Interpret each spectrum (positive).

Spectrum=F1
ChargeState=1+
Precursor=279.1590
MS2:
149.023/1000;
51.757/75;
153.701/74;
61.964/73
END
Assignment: Likely formula C16H22O4 ([M+H]+, ion C16H23O4+). Likely class: Benzene and substituted derivatives. This scan alone may not settle the call. Confidence 0.74. tR 16.6 min. Energy setting: 30.
Structure candidates for C16H22O4 [M+H]+, most likely first: Dibutyl phthalate, CCCCOC(=O)c1ccccc1C(=O)OCCCC 23%; Octyl hydrogen phthalate, CCCCCCCCOC(=O)c1ccccc1C(=O)O 5%; Diisobutyl phthalate, CC(C)COC(=O)c1ccccc1C(=O)OCC(C)C 5%; other 67%
Assigned peaks: 149.023 = C8H5O3+

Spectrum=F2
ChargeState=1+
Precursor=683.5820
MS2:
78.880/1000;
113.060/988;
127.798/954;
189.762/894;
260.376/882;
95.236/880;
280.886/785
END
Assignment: Tentative composition C41H79O7+. Another ion of the same compound would help confirm this. Much of the strong signal is not assigned to this ion. tR 16.6 min. Energy setting: 30.

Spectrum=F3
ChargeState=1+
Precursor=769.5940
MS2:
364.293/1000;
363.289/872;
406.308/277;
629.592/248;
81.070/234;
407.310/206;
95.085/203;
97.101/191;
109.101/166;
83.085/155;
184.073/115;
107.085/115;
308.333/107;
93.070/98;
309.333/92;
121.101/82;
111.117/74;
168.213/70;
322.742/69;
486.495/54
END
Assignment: Tentative composition C44H83NO7P+. The selected precursor is its M+1 isotope peak. Confidence 0.68. tR 16.6 min. Energy setting: 30.

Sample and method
Sample origin: Caenorhabditis elegans
MS platform: Thermo Orbitrap ID-X Tribrid
Study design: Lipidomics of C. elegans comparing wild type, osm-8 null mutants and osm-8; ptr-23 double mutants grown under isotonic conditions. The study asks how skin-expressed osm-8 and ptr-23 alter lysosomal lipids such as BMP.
Genotype: wild type
Method: positive mode lipidomics, C18
Material: whole worms (day 1 adults)
Time: day 1 adult
Medium: NGM plates with OP50, 51 mM NaCl
Study: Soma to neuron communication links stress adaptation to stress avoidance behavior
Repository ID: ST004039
